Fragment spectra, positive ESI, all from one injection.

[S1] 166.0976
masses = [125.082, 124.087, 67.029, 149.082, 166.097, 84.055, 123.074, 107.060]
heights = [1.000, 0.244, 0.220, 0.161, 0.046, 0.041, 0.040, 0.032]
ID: Best ion formula, uncertain: C8H12N3O+. The call may need more than this one scan. It comes off at 754 s.

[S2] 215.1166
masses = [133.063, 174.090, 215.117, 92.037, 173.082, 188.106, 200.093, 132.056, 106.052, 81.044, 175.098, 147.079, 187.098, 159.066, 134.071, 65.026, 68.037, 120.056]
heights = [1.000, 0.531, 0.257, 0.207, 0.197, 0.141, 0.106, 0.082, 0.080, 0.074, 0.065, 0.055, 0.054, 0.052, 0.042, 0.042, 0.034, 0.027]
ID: Losses from the precursor: HCN to 188.106. By mass alone: 173.082 C9H9N4+, 159.066 C8H7N4+, 81.044 C4H5N2+. No confident formula. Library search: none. It comes off at 754 s.

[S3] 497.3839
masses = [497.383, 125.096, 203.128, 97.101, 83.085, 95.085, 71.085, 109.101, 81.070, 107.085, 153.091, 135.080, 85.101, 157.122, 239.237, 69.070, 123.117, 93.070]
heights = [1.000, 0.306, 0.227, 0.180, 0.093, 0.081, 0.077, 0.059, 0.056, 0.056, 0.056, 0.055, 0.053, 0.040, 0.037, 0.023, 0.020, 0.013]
annotation = ["precursor", "C8H13O+", "C10H19O4+", "C7H13+", "C6H11+", "C7H11+", "C5H11+", "C8H13+", "C6H9+", "C8H11+", "C9H13O2+", "C9H11O+", "C6H13+", "C9H17O2+", "C16H31O+", "C5H9+", "C9H15+", "C7H9+"]
ID: Best ion formula, uncertain: C29H53O6+. It comes off at 755 s.

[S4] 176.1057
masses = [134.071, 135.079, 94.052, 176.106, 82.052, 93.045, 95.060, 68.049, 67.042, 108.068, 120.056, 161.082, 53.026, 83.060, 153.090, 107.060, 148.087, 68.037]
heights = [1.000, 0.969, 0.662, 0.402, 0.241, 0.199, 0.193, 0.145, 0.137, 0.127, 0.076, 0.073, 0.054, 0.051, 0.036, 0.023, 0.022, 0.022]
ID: By mass alone: 134.071 C7H8N3+, 120.056 C6H6N3+, 68.049 C4H6N+. No confident formula. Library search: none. It comes off at 756 s.

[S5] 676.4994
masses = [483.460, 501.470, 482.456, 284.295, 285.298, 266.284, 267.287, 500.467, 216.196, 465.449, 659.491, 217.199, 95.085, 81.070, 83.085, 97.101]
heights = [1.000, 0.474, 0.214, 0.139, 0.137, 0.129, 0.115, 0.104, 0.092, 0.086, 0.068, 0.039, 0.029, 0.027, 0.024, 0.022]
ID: Composition C36H70NO10+; not identified further. A better scan would help confirm this. It comes off at 759 s.

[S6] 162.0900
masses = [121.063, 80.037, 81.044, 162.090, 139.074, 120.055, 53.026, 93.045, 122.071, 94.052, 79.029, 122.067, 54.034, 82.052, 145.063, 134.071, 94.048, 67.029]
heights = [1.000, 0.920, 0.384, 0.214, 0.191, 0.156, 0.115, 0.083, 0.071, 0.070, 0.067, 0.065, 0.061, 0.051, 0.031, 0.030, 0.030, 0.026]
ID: By mass alone: 122.071 C6H8N3+, 120.055 C6H6N3+, 93.045 C5H5N2+, 54.034 C3H4N+. No confident formula. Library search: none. It comes off at 760 s.

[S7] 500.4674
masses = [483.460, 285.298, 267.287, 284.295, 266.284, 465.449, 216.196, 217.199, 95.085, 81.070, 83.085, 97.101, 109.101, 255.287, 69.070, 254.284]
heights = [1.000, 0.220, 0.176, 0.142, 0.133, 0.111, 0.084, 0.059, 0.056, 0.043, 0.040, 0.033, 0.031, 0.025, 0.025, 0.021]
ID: Composition C30H62NO4+; not identified further. It comes off at 761 s.

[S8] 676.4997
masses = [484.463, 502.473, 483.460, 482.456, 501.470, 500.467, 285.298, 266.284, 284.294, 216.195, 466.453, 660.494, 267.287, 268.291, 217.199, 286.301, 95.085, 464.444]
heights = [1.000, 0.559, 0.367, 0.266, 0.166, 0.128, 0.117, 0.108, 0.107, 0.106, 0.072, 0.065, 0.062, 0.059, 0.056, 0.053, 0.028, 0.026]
annotation = ["C34H60O+•", "C34H62O2+•", "", "C30H60NO3+ (loss of C6H10O7)", "", "C30H62NO4+ (loss of C6H8O6)", "", "C18H36N+", "C18H38NO+", "C12H26NO2+", "", "", "", "", "", "", "", ""]
ID: Likely formula C36H69NO10 ([M+H]+, ion C36H70NO10+). A better scan would help confirm this. It comes off at 762 s.
Structure candidates for C36H69NO10 [M+H]+, most likely first: CCCCCCCCCCCCCCCC(O)C(COC1OC(C(=O)O)C(O)C(O)C1O)NC(=O)C(O)CCCCCCCCCC (in silico) 17% | other 83%

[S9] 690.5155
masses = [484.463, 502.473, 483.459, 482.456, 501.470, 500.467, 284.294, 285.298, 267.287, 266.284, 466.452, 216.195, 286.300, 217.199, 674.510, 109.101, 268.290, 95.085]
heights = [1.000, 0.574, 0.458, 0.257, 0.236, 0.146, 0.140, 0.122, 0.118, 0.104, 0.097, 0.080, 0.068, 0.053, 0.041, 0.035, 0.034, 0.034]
annotation = ["C34H60O+•", "C34H62O2+•", "", "C30H60NO3+", "", "C30H62NO4+ (loss of C7H10O6)", "C18H38NO+", "", "", "C18H36N+", "", "C12H26NO2+", "", "", "", "", "", ""]
ID: Probably HexCer 31:1;O4, C37H71NO10, as [M+H]+. A better scan would help confirm this. It comes off at 766 s.

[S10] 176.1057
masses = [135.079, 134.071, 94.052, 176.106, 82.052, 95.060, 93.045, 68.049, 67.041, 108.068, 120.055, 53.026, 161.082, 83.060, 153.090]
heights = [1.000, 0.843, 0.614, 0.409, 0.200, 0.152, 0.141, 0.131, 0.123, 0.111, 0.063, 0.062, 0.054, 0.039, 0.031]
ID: By mass alone: 161.082 C8H9N4+, 134.071 C7H8N3+, 120.055 C6H6N3+, 68.049 C4H6N+. No confident formula. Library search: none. It comes off at 766 s.

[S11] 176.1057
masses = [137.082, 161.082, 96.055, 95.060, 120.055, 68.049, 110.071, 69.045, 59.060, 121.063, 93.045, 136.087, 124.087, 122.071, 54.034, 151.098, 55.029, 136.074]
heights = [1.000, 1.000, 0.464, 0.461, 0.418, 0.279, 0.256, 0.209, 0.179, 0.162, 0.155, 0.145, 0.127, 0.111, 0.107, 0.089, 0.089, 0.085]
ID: By mass alone: 161.082 C8H9N4+, 137.082 C6H9N4+, 136.087 C7H10N3+, 122.071 C6H8N3+, 120.055 C6H6N3+, 110.071 C5H8N3+, 68.049 C4H6N+, 54.034 C3H4N+. Possible markers: 110.071 (histidine immonium). No confident formula. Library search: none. It comes off at 768 s.

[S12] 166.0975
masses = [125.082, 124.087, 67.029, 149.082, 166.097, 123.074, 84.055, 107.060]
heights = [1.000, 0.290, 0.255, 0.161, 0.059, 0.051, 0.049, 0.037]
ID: Best ion formula, uncertain: C8H12N3O+. The call may need more than this one scan. Much of the strong signal is not assigned to this ion. It comes off at 769 s.

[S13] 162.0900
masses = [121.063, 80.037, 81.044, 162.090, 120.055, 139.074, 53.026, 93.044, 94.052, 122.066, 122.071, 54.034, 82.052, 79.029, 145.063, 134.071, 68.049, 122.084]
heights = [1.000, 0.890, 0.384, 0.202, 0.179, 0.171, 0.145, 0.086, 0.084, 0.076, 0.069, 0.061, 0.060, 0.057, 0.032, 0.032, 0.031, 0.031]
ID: By mass alone: 122.071 C6H8N3+, 120.055 C6H6N3+, 93.044 C5H5N2+, 54.034 C3H4N+. No confident formula. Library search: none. It comes off at 770 s.

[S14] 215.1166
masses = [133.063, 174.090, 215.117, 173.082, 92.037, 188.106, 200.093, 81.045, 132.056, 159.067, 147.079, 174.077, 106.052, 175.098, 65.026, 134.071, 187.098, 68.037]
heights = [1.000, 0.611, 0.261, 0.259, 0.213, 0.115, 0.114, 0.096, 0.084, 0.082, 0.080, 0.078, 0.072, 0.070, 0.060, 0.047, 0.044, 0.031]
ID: Losses from the precursor: HCN to 188.106. By mass alone: 174.077 C8H8N5+, 173.082 C9H9N4+, 159.067 C8H7N4+, 81.045 C4H5N2+. No confident formula. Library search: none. It comes off at 773 s.

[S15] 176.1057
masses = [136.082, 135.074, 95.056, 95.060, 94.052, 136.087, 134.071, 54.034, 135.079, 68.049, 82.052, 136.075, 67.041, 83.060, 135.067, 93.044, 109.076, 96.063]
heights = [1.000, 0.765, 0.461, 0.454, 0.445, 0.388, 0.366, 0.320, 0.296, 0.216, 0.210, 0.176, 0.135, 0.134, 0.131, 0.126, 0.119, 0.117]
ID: By mass alone: 136.087 C7H10N3+, 134.071 C7H8N3+, 109.076 C6H9N2+, 68.049 C4H6N+, 54.034 C3H4N+. No confident formula. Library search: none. It comes off at 773 s.

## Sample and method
Acquired on: Orbitrap Fusion Lumos
Study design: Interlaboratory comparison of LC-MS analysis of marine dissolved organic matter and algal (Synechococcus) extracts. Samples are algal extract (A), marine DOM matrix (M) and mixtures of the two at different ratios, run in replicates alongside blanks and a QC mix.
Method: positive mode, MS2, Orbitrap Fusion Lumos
Material: algal extract
Study: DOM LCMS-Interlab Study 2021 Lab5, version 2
